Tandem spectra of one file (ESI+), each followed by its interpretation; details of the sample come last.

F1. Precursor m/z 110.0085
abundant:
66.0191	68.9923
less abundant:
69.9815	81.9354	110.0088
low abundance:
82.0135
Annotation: Reads as inorganic or metal-containing ion. This scan alone may not settle the call. RT 0.8 min.

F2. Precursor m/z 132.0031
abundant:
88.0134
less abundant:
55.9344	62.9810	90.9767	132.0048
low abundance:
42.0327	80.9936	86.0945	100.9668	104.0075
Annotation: Reads as inorganic or metal-containing ion. This scan alone may not settle the call. RT 0.8 min.

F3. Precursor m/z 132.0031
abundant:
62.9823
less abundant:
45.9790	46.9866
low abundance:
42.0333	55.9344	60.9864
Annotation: Reads as inorganic or metal-containing ion. RT 0.8 min.

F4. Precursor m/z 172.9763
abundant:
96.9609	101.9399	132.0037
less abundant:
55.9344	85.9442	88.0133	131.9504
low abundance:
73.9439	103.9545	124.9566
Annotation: Reads as inorganic or metal-containing ion. RT 0.8 min.

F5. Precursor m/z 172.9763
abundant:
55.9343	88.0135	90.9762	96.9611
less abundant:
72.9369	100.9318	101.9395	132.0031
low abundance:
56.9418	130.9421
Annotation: Reads as inorganic or metal-containing ion. RT 0.8 min.

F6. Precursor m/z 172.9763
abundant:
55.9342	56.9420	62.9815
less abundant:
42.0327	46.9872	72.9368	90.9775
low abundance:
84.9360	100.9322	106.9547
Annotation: Reads as inorganic or metal-containing ion. RT 0.8 min.

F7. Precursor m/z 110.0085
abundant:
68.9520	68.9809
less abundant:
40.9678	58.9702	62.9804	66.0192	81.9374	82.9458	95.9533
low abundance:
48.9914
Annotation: Reads as inorganic or metal-containing ion. RT 0.8 min.

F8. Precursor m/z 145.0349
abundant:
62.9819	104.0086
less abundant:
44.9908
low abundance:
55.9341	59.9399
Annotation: Reads as inorganic or metal-containing ion. This scan alone may not settle the call. RT 0.9 min.

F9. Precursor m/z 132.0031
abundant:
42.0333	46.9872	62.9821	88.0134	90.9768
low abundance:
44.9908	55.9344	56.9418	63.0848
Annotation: Reads as inorganic or metal-containing ion. RT 0.9 min.

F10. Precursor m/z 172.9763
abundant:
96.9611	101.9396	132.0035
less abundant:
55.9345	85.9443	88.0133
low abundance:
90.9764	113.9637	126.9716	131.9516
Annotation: Reads as inorganic or metal-containing ion. RT 0.9 min.

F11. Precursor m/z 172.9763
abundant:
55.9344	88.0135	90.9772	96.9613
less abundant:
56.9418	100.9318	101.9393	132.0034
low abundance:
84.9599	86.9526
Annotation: Reads as inorganic or metal-containing ion. RT 0.9 min.

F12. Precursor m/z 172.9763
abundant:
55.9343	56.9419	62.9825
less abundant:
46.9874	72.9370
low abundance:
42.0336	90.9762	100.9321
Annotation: Reads as inorganic or metal-containing ion. RT 0.9 min.

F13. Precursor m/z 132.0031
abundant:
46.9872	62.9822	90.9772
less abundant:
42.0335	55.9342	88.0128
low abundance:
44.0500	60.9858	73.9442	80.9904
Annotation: Reads as inorganic or metal-containing ion. RT 0.9 min.

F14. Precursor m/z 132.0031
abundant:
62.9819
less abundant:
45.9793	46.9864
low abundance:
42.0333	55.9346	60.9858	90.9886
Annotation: Reads as inorganic or metal-containing ion. RT 0.9 min.

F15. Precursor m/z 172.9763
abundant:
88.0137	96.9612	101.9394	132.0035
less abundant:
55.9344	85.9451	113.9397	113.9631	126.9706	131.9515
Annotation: Reads as inorganic or metal-containing ion. RT 0.9 min.

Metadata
Source: Phaeobacter piscinae
Acquired on: 6540 Q-TOF LC/MS
Study design: Phaeobacter piscinae S26 wild type was compared with a TDA-deficient tdaB deletion mutant grown stagnant in IOCG medium. Metabolomes were sampled at 17 h (exponential) and 72 h (stationary) to see how loss of TDA changes the secondary metabolome.
Strain: S26
Time: 72 h
Genotype: tdaB deletion mutant
Genome: PRJNA266107
Project: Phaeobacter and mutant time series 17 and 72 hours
